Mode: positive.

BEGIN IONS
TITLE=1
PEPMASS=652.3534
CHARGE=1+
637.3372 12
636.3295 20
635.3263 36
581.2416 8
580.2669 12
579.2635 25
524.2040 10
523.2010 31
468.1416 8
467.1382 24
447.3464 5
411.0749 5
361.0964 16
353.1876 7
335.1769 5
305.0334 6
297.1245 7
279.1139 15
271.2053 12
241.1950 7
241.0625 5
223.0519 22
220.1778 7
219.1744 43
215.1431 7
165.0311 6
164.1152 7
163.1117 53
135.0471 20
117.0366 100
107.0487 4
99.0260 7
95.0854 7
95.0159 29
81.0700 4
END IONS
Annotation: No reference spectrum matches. Formula candidates: C34H54NO9S+ 0.13. Mass differences fit NH3 to 635.3263. Fragments with one fitting formula: 163.1117 C11H15O+, 95.0854 C7H11+. Retention time: 7.9 min.

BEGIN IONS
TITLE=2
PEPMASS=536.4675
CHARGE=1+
319.3032 7
318.2999 32 C18H40NO3+
300.2887 5 C18H38NO2+
282.2786 6 C18H36NO+
220.1777 18
219.1744 100 C15H23O+
203.1431 4 C14H19O+
129.0545 7 C6H9O3+
END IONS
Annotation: Tentative composition C33H62NO4+. Estimated probability 0.73. Retention time: 7.9 min.

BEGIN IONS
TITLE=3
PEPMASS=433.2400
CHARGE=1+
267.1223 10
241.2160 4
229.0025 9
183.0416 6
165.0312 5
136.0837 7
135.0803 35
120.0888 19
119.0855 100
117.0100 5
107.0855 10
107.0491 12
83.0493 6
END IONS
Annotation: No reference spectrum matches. No confident formula. Fragments with one fitting formula: 119.0855 C9H11+, 107.0855 C8H11+, 107.0491 C7H7O+, 83.0493 C5H7O+. Retention time: 7.4 min.

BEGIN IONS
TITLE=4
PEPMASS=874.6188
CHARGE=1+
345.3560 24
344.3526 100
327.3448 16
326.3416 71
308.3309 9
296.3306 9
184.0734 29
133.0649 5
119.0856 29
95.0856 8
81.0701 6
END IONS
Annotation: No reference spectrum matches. No confident formula. Fragments with one fitting formula: 119.0856 C9H11+, 95.0856 C7H11+, 81.0701 C6H9+. Retention time: 7.4 min.

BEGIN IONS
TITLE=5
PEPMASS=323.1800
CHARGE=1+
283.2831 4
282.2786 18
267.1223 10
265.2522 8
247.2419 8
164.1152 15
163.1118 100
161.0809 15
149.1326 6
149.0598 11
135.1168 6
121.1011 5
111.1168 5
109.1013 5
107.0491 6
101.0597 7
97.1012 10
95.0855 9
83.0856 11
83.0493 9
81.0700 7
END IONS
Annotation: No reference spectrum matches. No confident formula. Fragments with one fitting formula: 163.1118 C11H15O+, 149.1326 C11H17+, 135.1168 C10H15+, 111.1168 C8H15+, 109.1013 C8H13+, 107.0491 C7H7O+, 101.0597 C5H9O2+, 97.1012 C7H13+, 95.0855 C7H11+, 83.0856 C6H11+, 83.0493 C5H7O+, 81.0700 C6H9+. Retention time: 7.3 min.

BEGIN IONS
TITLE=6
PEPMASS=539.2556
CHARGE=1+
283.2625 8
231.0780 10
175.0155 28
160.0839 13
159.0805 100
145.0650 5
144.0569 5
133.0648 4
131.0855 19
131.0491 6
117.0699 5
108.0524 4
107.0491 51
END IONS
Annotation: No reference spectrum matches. Formula candidates: C23H44N2O8PS+ 0.11. Fragments with one fitting formula: 131.0855 C10H11+, 117.0699 C9H9+, 107.0491 C7H7O+. Retention time: 7.7 min.

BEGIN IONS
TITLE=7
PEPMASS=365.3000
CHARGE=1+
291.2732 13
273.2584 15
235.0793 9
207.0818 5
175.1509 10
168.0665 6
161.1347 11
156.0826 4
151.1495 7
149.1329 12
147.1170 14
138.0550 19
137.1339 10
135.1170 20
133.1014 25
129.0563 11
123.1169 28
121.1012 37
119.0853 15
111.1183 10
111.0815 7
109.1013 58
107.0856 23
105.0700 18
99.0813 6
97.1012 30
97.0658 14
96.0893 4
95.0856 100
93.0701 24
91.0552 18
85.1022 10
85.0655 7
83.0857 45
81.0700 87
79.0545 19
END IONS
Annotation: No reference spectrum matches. Formula candidates: C18H41N2O5+ 0.18. Fragments with one fitting formula: 149.1329 C11H17+, 147.1170 C11H15+, 138.0550 C7H8NO2+, 135.1170 C10H15+, 133.1014 C10H13+, 119.0853 C9H11+, 109.1013 C8H13+, 107.0856 C8H11+, 105.0700 C8H9+, 99.0813 C6H11O+, 97.1012 C7H13+, 95.0856 C7H11+, 93.0701 C7H9+, 85.0655 C5H9O+, 83.0857 C6H11+, 81.0700 C6H9+, 79.0545 C6H7+. Retention time: 7.7 min.

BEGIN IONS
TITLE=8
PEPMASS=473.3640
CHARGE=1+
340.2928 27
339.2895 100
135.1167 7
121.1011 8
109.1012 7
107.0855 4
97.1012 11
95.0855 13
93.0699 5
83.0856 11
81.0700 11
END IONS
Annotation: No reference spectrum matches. Formula candidates: C30H49O4+ 0.21. Fragments with one fitting formula: 135.1167 C10H15+, 109.1012 C8H13+, 97.1012 C7H13+, 95.0855 C7H11+, 93.0699 C7H9+, 83.0856 C6H11+, 81.0700 C6H9+. Retention time: 7.4 min.

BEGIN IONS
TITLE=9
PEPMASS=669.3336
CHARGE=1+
669.3317 64 C34H55O9P2+ precursor
614.2723 20
613.2688 51 C30H47O9P2+ (C4H8 lost)
558.2097 10
557.2065 28 C26H39O9P2+ (C8H16 lost)
501.1399 4
370.1862 19
369.1827 82 C19H30O5P+
314.1225 10
313.1193 52 C15H22O5P+
297.2782 39 C19H37O2+
283.1090 14 C14H20O4P+
264.2684 25
257.0571 6 C11H14O5P+
245.0936 10 C11H18O4P+
241.0622 7 C11H14O4P+
227.0468 20 C10H12O4P+
204.0869 4
189.0312 24 C7H10O4P+
182.0295 6
181.0261 100 C5H10O5P+
175.0154 7 C6H8O4P+
168.0656 7
147.1169 9 C11H15+
138.0550 28
133.0861 5
119.0854 7 C9H11+
89.0598 9
83.0493 58 C5H7O+
END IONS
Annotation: Tentative composition C34H55O9P2+. Another ion of the same compound would help confirm this. Estimated probability 0.65. Retention time: 7.4 min.

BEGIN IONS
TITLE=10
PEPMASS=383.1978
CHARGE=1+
383.1985 100 C20H32O5P+ precursor
366.3729 9
363.7679 4
363.2661 7
355.1925 5
327.1360 6 C16H24O5P+ (C4H8 lost)
323.1785 4 C18H28O3P+ (C2H4O2 lost)
290.2558 3
283.1501 3
267.1187 3
231.1428 5
223.0503 4
215.0835 4 C10H16O3P+ (C10H16O2 lost)
211.0520 12 C10H12O3P+ (C10H20O2 lost)
195.0447 6 C13H7O2+ (C7H25O3P lost)
159.0207 7 C6H8O3P+
147.1167 10 C11H15+
147.0807 5 C10H11O+
135.1168 3 C10H15+
135.0223 2
133.0665 5
123.1170 4
121.1026 4
120.0888 6
119.0856 55 C9H11+
112.0280 7
109.1012 6 C8H13+
107.0855 4 C8H11+
102.0924 5
97.1012 4 C7H13+
95.0865 8 C7H11+
93.0708 3 C7H9+
84.0526 4
83.0866 4
83.0493 60 C5H7O+
81.0700 6 C6H9+
END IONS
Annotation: Tentative composition C20H32O5P+. Estimated probability 0.57. Retention time: 7.3 min.

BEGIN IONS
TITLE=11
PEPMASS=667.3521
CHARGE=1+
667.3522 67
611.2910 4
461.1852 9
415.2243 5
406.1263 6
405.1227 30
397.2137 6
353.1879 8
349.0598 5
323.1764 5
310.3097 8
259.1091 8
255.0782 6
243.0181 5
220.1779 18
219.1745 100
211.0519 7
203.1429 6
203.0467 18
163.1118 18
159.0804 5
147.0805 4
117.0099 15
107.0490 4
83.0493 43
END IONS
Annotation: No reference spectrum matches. No confident formula. Fragments with one fitting formula: 163.1118 C11H15O+, 83.0493 C5H7O+. Retention time: 7.9 min.

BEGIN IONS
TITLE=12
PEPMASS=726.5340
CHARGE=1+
310.2815 26
309.2781 100 C20H37O2+
177.1119 4 C8H17O4+
145.0859 7 C7H13O3+
133.0859 27 C6H13O3+
101.0598 6 C5H9O2+
89.0598 34 C4H9O2+
END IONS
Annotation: Tentative composition C37H76NO12+. Estimated probability 0.51. Retention time: 7.4 min.

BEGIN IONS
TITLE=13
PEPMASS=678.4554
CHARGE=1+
638.3086 12
637.3053 26
393.0862 6
337.0231 6
178.0943 12
177.0910 100 C11H13O2+
133.0647 31 C9H9O+
END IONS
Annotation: Tentative composition C38H64NO9+. Estimated probability 0.66. Retention time: 8.0 min.

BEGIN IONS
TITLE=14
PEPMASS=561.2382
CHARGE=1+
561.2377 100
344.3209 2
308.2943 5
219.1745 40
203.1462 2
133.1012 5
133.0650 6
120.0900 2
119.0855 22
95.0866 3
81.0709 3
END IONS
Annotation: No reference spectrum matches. No confident formula. Fragments with one fitting formula: 133.1012 C10H13+, 119.0855 C9H11+. Retention time: 7.7 min.

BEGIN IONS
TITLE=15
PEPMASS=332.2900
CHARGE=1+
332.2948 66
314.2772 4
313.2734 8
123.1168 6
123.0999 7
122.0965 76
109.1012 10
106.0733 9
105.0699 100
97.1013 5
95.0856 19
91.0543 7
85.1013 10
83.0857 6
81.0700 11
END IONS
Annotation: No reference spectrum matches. Formula candidates: C17H38N3O3+ 0.28. Fragments with one fitting formula: 122.0965 C8H12N+, 109.1012 C8H13+, 105.0699 C8H9+, 95.0856 C7H11+, 91.0543 C7H7+, 85.1013 C6H13+, 83.0857 C6H11+, 81.0700 C6H9+. Retention time: 7.6 min.

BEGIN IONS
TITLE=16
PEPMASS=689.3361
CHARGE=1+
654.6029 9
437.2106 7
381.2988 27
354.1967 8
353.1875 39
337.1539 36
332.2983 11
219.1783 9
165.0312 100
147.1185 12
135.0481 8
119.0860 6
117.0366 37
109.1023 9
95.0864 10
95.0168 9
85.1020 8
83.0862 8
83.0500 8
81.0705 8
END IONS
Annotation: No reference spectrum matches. No confident formula. Fragments with one fitting formula: 119.0860 C9H11+, 85.1020 C6H13+, 83.0862 C6H11+, 81.0705 C6H9+. Retention time: 7.9 min.

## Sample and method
The study covers: Homo sapiens, Propionibacterium acnes
Mass spectrometer: Q Exactive
Preparation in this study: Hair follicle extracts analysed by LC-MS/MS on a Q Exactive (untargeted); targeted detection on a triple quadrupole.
Title: hair follicles propimycin detection
